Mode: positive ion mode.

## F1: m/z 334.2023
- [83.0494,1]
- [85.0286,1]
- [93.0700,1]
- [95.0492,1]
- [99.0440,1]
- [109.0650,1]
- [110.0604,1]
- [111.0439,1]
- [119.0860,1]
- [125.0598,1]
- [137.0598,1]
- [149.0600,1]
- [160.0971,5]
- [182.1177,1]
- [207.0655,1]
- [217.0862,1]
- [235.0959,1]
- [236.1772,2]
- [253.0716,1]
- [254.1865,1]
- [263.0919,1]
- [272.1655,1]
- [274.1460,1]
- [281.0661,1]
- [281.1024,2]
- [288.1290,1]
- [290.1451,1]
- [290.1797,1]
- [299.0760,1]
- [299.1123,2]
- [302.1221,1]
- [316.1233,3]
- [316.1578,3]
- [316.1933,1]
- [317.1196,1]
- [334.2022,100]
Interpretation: Tentative composition C19H28NO4+. This scan alone may not settle the call. Retention time: 0.8 min.
Annotated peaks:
- 334.2022: precursor
- 272.1655: C17H22NO2+
- 236.1772: C15H24O2+•
- 235.0959: C13H15O4+
- 217.0862: C13H13O3+
- 207.0655: C11H11O4+
- 182.1177: C10H16NO2+
- 160.0971: C7H14NO3+
- 149.0600: C9H9O2+
- 137.0598: C8H9O2+
- 125.0598: C7H9O2+
- 119.0860: C9H11+
- 111.0439: C6H7O2+
- 110.0604: C6H8NO+
- 109.0650: C7H9O+
- 99.0440: C5H7O2+
- 95.0492: C6H7O+
- 93.0700: C7H9+
- 85.0286: C4H5O2+
- 83.0494: C5H7O+

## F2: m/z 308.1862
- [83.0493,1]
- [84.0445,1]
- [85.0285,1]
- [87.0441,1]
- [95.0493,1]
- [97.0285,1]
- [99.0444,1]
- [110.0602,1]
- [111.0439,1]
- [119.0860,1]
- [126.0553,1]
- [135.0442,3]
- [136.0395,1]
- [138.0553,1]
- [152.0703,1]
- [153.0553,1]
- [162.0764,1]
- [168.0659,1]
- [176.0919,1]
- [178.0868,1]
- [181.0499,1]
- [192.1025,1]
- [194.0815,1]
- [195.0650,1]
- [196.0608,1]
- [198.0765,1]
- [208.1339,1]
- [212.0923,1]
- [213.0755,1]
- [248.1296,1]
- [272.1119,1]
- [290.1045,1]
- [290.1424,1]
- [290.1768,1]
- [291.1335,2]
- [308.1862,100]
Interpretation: Composition C17H26NO4+; not identified further. This scan alone may not settle the call. Retention time: 0.8 min.
Annotated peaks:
- 308.1862: precursor
- 212.0923: C10H14NO4+
- 208.1339: C12H18NO2+
- 198.0765: C9H12NO4+
- 196.0608: C9H10NO4+
- 195.0650: C10H11O4+
- 194.0815: C10H12NO3+
- 192.1025: C11H14NO2+
- 181.0499: C9H9O4+
- 178.0868: C10H12NO2+
- 176.0919: C7H14NO4+
- 168.0659: C8H10NO3+
- 162.0764: C6H12NO4+
- 153.0553: C8H9O3+
- 152.0703: C8H10NO2+
- 138.0553: C7H8NO2+
- 136.0395: C7H6NO2+
- 135.0442: C8H7O2+
- 126.0553: C6H8NO2+
- 119.0860: C9H11+
- 111.0439: C6H7O2+
- 110.0602: C6H8NO+
- 99.0444: C5H7O2+
- 97.0285: C5H5O2+
- 95.0493: C6H7O+
- 87.0441: C4H7O2+
- 85.0285: C4H5O2+
- 84.0445: C4H6NO+
- 83.0493: C5H7O+

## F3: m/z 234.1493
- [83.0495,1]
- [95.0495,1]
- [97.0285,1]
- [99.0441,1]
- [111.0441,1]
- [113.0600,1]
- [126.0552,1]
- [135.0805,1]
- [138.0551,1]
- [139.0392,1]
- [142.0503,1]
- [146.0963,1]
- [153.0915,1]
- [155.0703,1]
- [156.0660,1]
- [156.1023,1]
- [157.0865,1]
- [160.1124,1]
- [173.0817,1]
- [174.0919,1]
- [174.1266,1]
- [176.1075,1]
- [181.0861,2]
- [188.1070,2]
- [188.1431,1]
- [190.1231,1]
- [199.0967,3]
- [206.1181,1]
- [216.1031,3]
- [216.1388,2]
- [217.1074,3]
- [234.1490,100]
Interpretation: Tentative composition C14H20NO2+. This scan alone may not settle the call. Retention time: 0.8 min.

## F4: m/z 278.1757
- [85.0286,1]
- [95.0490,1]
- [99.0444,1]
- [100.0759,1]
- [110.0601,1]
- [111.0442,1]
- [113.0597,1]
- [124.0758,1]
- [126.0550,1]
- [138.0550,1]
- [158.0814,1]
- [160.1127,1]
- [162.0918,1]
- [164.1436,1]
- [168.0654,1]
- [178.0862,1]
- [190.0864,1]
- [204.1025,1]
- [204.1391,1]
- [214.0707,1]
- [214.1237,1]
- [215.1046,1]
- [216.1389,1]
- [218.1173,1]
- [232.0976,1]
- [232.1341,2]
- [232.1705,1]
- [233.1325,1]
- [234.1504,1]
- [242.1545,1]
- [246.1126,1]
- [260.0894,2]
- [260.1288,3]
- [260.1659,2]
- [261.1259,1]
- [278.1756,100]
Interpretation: Tentative composition C16H24NO3+. Retention time: 0.8 min.
Annotated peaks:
- 278.1756: precursor
- 242.1545: C16H20NO+
- 232.1705: C15H22NO+
- 232.1341: C14H18NO2+
- 218.1173: C13H16NO2+
- 216.1389: C14H18NO+
- 214.1237: C14H16NO+
- 204.1391: C13H18NO+
- 204.1025: C12H14NO2+
- 190.0864: C11H12NO2+
- 178.0862: C10H12NO2+
- 168.0654: C8H10NO3+
- 164.1436: C11H18N+
- 162.0918: C10H12NO+
- 160.1127: C11H14N+
- 158.0814: C7H12NO3+
- 138.0550: C7H8NO2+
- 126.0550: C6H8NO2+
- 124.0758: C7H10NO+
- 113.0597: C6H9O2+
- 111.0442: C6H7O2+
- 110.0601: C6H8NO+
- 100.0759: C5H10NO+
- 99.0444: C5H7O2+
- 95.0490: C6H7O+
- 85.0286: C4H5O2+

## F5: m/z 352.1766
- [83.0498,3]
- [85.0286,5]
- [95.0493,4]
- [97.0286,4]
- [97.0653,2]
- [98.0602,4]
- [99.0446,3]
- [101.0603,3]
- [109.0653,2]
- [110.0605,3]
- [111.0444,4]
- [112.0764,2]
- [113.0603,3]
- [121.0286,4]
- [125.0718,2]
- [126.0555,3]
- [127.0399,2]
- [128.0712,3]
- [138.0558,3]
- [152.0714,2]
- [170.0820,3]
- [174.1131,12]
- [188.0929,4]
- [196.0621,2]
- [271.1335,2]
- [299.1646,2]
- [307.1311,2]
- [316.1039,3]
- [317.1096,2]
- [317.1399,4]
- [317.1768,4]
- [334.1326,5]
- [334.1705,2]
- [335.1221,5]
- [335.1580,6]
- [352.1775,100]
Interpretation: Tentative composition C18H26NO6+. This scan alone may not settle the call. Retention time: 0.8 min.
Annotated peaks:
- 352.1775: precursor
- 271.1335: C17H19O3+
- 188.0929: C8H14NO4+
- 174.1131: C8H16NO3+
- 170.0820: C8H12NO3+
- 152.0714: C8H10NO2+
- 138.0558: C7H8NO2+
- 128.0712: C6H10NO2+
- 127.0399: C6H7O3+
- 126.0555: C6H8NO2+
- 121.0286: C7H5O2+
- 113.0603: C6H9O2+
- 112.0764: C6H10NO+
- 111.0444: C6H7O2+
- 110.0605: C6H8NO+
- 109.0653: C7H9O+
- 101.0603: C5H9O2+
- 99.0446: C5H7O2+
- 98.0602: C5H8NO+
- 97.0653: C6H9O+
- 97.0286: C5H5O2+
- 95.0493: C6H7O+
- 85.0286: C4H5O2+
- 83.0498: C5H7O+

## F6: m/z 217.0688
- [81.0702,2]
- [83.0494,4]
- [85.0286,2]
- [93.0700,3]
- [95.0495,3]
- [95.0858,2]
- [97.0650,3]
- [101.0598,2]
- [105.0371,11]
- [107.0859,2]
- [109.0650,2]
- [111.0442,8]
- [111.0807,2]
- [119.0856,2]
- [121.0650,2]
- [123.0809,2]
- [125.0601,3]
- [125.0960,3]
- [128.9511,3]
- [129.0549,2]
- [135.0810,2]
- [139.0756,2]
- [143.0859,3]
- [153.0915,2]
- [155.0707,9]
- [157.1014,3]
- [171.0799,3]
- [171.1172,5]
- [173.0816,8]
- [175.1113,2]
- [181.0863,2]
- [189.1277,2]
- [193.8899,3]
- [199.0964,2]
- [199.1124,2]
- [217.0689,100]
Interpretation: Tentative composition C7H14NaO6+. This scan alone may not settle the call. Retention time: 0.9 min.

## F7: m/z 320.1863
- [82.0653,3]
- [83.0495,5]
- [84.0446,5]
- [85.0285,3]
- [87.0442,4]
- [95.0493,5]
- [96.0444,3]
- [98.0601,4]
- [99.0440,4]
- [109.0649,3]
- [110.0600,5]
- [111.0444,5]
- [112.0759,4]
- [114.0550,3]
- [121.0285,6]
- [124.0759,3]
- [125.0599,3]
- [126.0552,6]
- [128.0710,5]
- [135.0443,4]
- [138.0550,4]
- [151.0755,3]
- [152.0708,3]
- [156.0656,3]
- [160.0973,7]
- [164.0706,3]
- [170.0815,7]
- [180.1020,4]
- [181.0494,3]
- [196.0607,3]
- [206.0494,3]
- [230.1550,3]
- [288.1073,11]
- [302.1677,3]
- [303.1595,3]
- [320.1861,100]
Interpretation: Tentative composition C18H26NO4+. Retention time: 0.9 min.
Annotated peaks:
- 320.1861: precursor
- 303.1595: C18H23O4+
- 230.1550: C15H20NO+
- 196.0607: C9H10NO4+
- 181.0494: C9H9O4+
- 180.1020: C10H14NO2+
- 170.0815: C8H12NO3+
- 164.0706: C9H10NO2+
- 160.0973: C7H14NO3+
- 156.0656: C7H10NO3+
- 152.0708: C8H10NO2+
- 151.0755: C9H11O2+
- 138.0550: C7H8NO2+
- 135.0443: C8H7O2+
- 128.0710: C6H10NO2+
- 126.0552: C6H8NO2+
- 125.0599: C7H9O2+
- 124.0759: C7H10NO+
- 121.0285: C7H5O2+
- 114.0550: C5H8NO2+
- 112.0759: C6H10NO+
- 111.0444: C6H7O2+
- 110.0600: C6H8NO+
- 109.0649: C7H9O+
- 99.0440: C5H7O2+
- 98.0601: C5H8NO+
- 96.0444: C5H6NO+
- 95.0493: C6H7O+
- 87.0442: C4H7O2+
- 85.0285: C4H5O2+
- 84.0446: C4H6NO+
- 83.0495: C5H7O+
- 82.0653: C5H8N+

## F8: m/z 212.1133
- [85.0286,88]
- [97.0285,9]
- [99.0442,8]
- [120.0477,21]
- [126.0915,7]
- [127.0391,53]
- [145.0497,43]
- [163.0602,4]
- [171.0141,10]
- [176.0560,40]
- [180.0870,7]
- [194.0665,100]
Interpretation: Composition C7H18NO6+; not identified further. Retention time: 0.9 min.
Annotated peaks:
- 180.0870: C6H14NO5+
- 145.0497: C6H9O4+
- 127.0391: C6H7O3+
- 99.0442: C5H7O2+
- 97.0285: C5H5O2+
- 85.0286: C4H5O2+

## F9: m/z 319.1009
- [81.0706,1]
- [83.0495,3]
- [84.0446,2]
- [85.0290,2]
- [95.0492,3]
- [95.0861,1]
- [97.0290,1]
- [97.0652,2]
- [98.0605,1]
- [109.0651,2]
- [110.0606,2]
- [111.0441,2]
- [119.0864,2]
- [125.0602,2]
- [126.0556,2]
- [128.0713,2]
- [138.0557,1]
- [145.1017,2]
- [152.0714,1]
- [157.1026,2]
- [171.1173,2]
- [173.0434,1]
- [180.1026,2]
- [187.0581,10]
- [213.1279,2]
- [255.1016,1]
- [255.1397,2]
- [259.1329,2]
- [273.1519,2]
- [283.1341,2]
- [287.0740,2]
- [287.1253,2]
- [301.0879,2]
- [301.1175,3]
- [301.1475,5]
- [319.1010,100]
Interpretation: Tentative composition C11H20NaO9+. This scan alone may not settle the call. Retention time: 0.9 min.

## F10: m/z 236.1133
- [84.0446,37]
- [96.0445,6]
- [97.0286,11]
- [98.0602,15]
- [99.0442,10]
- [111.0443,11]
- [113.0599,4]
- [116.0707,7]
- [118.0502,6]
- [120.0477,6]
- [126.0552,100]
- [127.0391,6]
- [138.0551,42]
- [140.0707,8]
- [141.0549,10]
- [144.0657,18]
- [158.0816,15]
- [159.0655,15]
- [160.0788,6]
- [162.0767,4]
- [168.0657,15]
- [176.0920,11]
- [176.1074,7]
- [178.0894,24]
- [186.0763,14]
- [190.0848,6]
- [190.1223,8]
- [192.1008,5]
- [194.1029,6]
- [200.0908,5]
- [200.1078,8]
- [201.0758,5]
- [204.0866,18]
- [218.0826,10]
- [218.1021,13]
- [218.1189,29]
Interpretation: Tentatively Methyl 2-acetamido-2-deoxy-glucopyranoside, COC1OC(CO)C(O)C(O)C1NC(C)=O or a related isomer (C9H17NO6, [M+H]+). Likely class: Organooxygen compounds. Retention time: 0.9 min.
Annotated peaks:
- 218.1021: C9H16NO5+
- 204.0866: C8H14NO5+
- 201.0758: C9H13O5+
- 194.1029: C7H16NO5+
- 186.0763: C8H12NO4+
- 176.0920: C7H14NO4+
- 168.0657: C8H10NO3+
- 162.0767: C6H12NO4+
- 159.0655: C7H11O4+
- 158.0816: C7H12NO3+
- 144.0657: C6H10NO3+
- 141.0549: C7H9O3+
- 140.0707: C7H10NO2+
- 138.0551: C7H8NO2+
- 127.0391: C6H7O3+
- 126.0552: C6H8NO2+
- 118.0502: C4H8NO3+
- 116.0707: C5H10NO2+
- 113.0599: C6H9O2+
- 111.0443: C6H7O2+
- 99.0442: C5H7O2+
- 98.0602: C5H8NO+
- 97.0286: C5H5O2+
- 96.0445: C5H6NO+
- 84.0446: C4H6NO+

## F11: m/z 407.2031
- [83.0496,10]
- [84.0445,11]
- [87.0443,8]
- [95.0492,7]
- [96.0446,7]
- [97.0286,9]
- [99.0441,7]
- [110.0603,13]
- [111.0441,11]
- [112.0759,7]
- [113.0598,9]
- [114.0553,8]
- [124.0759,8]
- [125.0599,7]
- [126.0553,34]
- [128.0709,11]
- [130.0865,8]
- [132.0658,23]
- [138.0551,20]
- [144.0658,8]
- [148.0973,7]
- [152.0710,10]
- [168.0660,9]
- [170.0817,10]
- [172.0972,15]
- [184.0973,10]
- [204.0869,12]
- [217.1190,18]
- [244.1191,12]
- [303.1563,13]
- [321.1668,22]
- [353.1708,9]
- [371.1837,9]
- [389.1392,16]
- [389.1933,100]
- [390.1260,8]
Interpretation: Neutral losses: H2O to 389.1933. Formula candidates: C17H31N2O9+ (score 0.74, explains 91%). Top candidate: [M+H]+ of C17H30N2O9. Under C17H31N2O9+: assigned ions: 389.1933 C17H29N2O8+, 353.1708 C17H25N2O6+, 321.1668 C13H25N2O7+, 303.1563 C13H23N2O6+, 244.1191 C11H18NO5+, 217.1190 C9H17N2O4+, 204.0869 C8H14NO5+, 184.0973 C9H14NO3+, 172.0972 C8H14NO3+, 170.0817 C8H12NO3+, 168.0660 C8H10NO3+, 152.0710 C8H10NO2+, 148.0973 C6H14NO3+, 144.0658 C6H10NO3+, 138.0551 C7H8NO2+, 132.0658 C5H10NO3+, 130.0865 C6H12NO2+, 128.0709 C6H10NO2+, 126.0553 C6H8NO2+, 125.0599 C7H9O2+, 124.0759 C7H10NO+, 114.0553 C5H8NO2+, 113.0598 C6H9O2+, 112.0759 C6H10NO+, 111.0441 C6H7O2+, 110.0603 C6H8NO+, 99.0441 C5H7O2+, 97.0286 C5H5O2+, 96.0446 C5H6NO+, 95.0492 C6H7O+, 87.0443 C4H7O2+, 84.0445 C4H6NO+, 83.0496 C5H7O+. Retention time: 0.9 min.

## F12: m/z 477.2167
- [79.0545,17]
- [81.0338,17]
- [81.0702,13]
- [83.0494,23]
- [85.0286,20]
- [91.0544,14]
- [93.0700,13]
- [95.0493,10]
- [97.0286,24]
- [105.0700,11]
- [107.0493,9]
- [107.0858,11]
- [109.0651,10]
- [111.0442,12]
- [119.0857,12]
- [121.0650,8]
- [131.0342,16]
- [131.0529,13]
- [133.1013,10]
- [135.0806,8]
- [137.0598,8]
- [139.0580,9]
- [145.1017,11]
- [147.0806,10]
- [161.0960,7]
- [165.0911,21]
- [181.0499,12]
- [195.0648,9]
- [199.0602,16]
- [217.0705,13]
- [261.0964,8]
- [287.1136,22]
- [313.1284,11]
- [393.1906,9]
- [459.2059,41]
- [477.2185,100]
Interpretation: Neutral losses: H2O to 459.2059. Formula candidates: C22H39O7P2+ (score 0.81, explains 96%). Top candidate: [M+H]+ of C22H38O7P2. Under C22H39O7P2+: assigned ions: 459.2059 C22H37O6P2+, 195.0648 C10H11O4+, 181.0499 C9H9O4+, 165.0911 C10H13O2+, 161.0960 C11H13O+, 147.0806 C10H11O+, 137.0598 C8H9O2+, 135.0806 C9H11O+, 133.1013 C10H13+, 131.0342 C5H7O4+, 121.0650 C8H9O+, 119.0857 C9H11+, 111.0442 C6H7O2+, 109.0651 C7H9O+, 107.0858 C8H11+, 107.0493 C7H7O+, 105.0700 C8H9+, 97.0286 C5H5O2+, 95.0493 C6H7O+, 93.0700 C7H9+, 91.0544 C7H7+, 85.0286 C4H5O2+, 83.0494 C5H7O+, 81.0702 C6H9+, 81.0338 C5H5O+, 79.0545 C6H7+. Retention time: 1.0 min.

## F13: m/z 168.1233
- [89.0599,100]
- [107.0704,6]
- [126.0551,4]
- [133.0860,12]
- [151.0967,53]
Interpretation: [M+NH4]+ of C6H14O4, probably Triethylene glycol, OCCOCCOCCO. Likely class: Organooxygen compounds. Retention time: 1.0 min.
Annotated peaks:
- 151.0967: C6H15O4+
- 133.0860: C6H13O3+
- 107.0704: C4H11O3+ from *OCCOCCO
- 89.0599: C4H9O2+ from *CCOCCO
Candidates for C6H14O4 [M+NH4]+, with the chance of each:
- Triethylene glycol, OCCOCCOCCO, p=81%
- none of these, p=19%

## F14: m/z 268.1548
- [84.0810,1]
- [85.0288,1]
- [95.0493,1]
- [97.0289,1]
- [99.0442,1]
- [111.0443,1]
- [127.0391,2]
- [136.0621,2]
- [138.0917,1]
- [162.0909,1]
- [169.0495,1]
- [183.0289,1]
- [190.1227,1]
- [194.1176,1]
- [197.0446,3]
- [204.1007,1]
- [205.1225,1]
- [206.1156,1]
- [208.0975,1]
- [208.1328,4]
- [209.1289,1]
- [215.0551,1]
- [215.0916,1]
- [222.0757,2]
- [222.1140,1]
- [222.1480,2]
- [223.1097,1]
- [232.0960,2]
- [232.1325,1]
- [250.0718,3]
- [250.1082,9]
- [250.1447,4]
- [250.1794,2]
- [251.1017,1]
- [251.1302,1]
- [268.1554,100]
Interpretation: Ion C14H22NO4+, likely [M+H]+ of C14H21NO4; structure open. Retention time: 1.0 min.

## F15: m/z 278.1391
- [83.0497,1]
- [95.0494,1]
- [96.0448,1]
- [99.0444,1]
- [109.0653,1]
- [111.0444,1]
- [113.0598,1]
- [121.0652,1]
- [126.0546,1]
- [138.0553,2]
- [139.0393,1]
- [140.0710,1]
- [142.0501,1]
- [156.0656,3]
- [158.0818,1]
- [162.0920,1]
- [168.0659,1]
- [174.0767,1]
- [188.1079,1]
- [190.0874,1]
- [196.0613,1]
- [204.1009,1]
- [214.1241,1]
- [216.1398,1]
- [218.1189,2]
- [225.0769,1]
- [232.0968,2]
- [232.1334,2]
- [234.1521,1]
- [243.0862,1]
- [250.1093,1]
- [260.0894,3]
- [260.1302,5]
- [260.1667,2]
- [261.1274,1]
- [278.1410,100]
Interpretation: Neutral losses: CH2O2 to 232.1334, C2H6O to 232.0968, C2H4O2 to 218.1189, CH2O2 + H2O to 214.1241. Low-mass fragments fit 174.0767 C7H12NO4+, 168.0659 C8H10NO3+, 158.0818 C7H12NO3+, 156.0656 C7H10NO3+, 142.0501 C6H8NO3+, 140.0710 C7H10NO2+, 139.0393 C7H7O3+, 138.0553 C7H8NO2+, 126.0546 C6H8NO2+, 121.0652 C8H9O+, 113.0598 C6H9O2+, 111.0444 C6H7O2+, 109.0653 C7H9O+, 99.0444 C5H7O2+, 96.0448 C5H6NO+, 95.0494 C6H7O+, 83.0497 C5H7O+. Retention time: 1.0 min.

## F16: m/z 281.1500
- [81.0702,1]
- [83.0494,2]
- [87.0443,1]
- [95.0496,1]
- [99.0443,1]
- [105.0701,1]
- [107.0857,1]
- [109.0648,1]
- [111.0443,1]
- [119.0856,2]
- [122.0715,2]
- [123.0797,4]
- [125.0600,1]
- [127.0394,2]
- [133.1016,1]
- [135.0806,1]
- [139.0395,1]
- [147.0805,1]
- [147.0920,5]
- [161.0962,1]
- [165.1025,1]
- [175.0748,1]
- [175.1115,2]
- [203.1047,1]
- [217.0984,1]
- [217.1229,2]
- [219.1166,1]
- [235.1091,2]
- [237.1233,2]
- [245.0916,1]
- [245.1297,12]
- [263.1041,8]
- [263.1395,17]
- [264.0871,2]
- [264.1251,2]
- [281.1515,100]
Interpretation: Tentative composition C14H21N2O4+. Retention time: 1.0 min.
Annotated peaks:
- 281.1515: precursor
- 263.1395: C14H19N2O3+
- 245.1297: C14H17N2O2+
- 237.1233: C12H17N2O3+
- 175.1115: C12H15O+
- 175.0748: C11H11O2+
- 165.1025: C9H13N2O+
- 161.0962: C11H13O+
- 147.0920: C9H11N2+
- 147.0805: C10H11O+
- 139.0395: C7H7O3+
- 135.0806: C9H11O+
- 133.1016: C10H13+
- 127.0394: C6H7O3+
- 125.0600: C7H9O2+
- 123.0797: C8H11O+
- 119.0856: C9H11+
- 111.0443: C6H7O2+
- 109.0648: C7H9O+
- 107.0857: C8H11+
- 105.0701: C8H9+
- 99.0443: C5H7O2+
- 95.0496: C6H7O+
- 87.0443: C4H7O2+
- 83.0494: C5H7O+
- 81.0702: C6H9+

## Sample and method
Source given for the study: environmental samples
Acquired on: Q Exactive
Study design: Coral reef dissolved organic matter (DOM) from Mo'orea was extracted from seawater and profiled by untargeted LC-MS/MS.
Setting: coral reef, Mo'orea
Method: Q Exactive LC-MS/MS, PPL extract
Material: seawater DOM (PPL extract)
Title: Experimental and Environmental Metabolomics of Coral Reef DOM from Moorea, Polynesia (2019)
